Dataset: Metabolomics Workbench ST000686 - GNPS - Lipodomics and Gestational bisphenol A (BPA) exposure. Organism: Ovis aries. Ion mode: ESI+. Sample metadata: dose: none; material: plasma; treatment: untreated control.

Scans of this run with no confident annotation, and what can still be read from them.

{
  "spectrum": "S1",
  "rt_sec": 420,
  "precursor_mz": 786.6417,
  "msms": [[86.0975,32],[124.9994,72,"C2H6O4P+"],[184.0722,999,"C5H15NO4P+"],[524.3686,35],[784.0674,110]]
}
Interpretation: Ion C45H89NO7P+, likely [M+H]+ of C45H88NO7P; structure open. Estimated probability 0.89.

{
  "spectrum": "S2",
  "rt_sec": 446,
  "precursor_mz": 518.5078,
  "msms": [[89.0607,110],[133.0832,40],[151.0956,759,"C6H15O4+"],[319.2851,87,"C18H39O4+ (loss of C13H29N)"],[333.2995,95,"C19H41O4+ (loss of C12H27N)"],[518.5105,999,"C31H68NO4+ (precursor)"]]
}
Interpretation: Ion C31H68NO4+, likely [M+NH4]+ of C31H64O4; structure open. Estimated probability 0.72.
Chance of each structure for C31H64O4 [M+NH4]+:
  2-[2-(2-pentacosoxyethoxy)ethoxy]ethanol, CCCCCCCCCCCCCCCCCCCCCCCCCOCCOCCOCCO (0.39)
  1-[2-[2-(2-dodecoxyethoxy)ethoxy]ethoxy]tridecane, CCCCCCCCCCCCCOCCOCCOCCOCCCCCCCCCCCC (0.19)
  none of these (0.42)

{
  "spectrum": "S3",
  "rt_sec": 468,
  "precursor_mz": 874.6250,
  "msms": [[86.0967,15,"C5H12N+"],[184.0717,15],[198.0879,10],[669.5765,14],[676.6610,5],[691.5267,6],[691.5610,86],[787.6647,7],[793.5548,7],[803.5933,6],[803.6320,31],[809.6488,5],[815.5558,118,"C46H81NaO8P+ (loss of C3H9N)"],[816.6410,12],[816.6783,6],[874.6262,999,"C49H90NNaO8P+ (precursor)"]]
}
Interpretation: Ion C49H90NNaO8P+, likely [M+Na]+ of C49H90NO8P; structure open. Class: Glycerophospholipids. Estimated probability 0.79.

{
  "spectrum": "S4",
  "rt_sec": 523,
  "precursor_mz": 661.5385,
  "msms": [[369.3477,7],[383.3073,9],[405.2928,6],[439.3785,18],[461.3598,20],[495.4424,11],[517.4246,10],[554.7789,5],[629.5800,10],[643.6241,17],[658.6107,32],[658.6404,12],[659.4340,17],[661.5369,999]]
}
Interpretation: Best ion formula, uncertain: C39H74NaO6+.

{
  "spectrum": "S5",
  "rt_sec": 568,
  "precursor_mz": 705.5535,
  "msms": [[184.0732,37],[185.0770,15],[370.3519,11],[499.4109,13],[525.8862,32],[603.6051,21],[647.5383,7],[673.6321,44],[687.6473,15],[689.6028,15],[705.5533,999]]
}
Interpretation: Best ion formula, uncertain: C38H78N2O7P+.

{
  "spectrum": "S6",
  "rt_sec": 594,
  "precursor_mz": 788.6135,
  "msms": [[184.0721,213,"C5H15NO4P+"],[788.6136,999,"C44H87NO8P+ (precursor)"]]
}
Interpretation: Ion C44H87NO8P+, likely [M+H]+ of C44H86NO8P; structure open. Class: Glycerophospholipids. Estimated probability 0.91.

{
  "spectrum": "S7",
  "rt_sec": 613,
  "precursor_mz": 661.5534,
  "msms": [[121.1013,6],[123.1170,9,"C9H15+"],[135.1155,6,"C10H15+"],[147.1144,7],[161.1303,21],[175.1466,5],[215.1788,8,"C16H23+"],[217.2041,8],[249.2576,6,"C18H33+"],[257.2259,12,"C19H29+"],[293.2089,22,"C18H29O3+"],[367.3353,17,"C27H43+"],[369.3483,147,"C27H45+"],[591.4786,13,"C40H63O3+ (loss of C5H10)"],[659.4472,13],[661.5508,999,"C45H73O3+ (precursor)"]]
}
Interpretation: Best ion formula, uncertain: C45H73O3+. Another ion of the same compound would help confirm this. Estimated probability 0.71.

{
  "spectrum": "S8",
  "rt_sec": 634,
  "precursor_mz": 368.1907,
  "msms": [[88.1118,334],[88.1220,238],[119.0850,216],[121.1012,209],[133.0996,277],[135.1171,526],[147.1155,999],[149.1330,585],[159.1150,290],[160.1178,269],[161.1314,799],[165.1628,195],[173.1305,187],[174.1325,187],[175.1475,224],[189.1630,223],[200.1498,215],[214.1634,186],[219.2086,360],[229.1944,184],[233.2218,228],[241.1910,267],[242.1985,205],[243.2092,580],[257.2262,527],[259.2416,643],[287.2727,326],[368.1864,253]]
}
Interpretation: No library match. Formula: undetermined. Fragments with one fitting formula: 149.1330 C11H17+, 135.1171 C10H15+, 121.1012 C9H13+, 119.0850 C9H11+, 88.1118 C5H14N+.

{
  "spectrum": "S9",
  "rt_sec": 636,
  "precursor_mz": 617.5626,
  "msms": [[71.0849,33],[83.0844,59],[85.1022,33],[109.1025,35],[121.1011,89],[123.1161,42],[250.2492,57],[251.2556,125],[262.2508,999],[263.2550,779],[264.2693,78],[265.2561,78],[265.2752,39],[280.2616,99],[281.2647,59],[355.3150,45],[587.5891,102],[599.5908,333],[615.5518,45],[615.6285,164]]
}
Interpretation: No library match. Formula: undetermined. Fragments with one fitting formula: 121.1011 C9H13+, 83.0844 C6H11+.

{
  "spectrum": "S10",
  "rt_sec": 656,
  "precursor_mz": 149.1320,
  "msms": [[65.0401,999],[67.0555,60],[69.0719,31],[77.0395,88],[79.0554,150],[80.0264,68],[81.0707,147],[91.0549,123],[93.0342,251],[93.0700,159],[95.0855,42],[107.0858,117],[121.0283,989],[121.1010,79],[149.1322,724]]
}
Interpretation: Composition C11H17+; not identified further.

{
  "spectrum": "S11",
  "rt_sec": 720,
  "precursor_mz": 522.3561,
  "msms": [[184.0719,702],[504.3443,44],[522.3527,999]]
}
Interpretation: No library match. Tentative formulas, best first: C33H48NO4+ 0.48; C26H53NO7P+ 0.43.
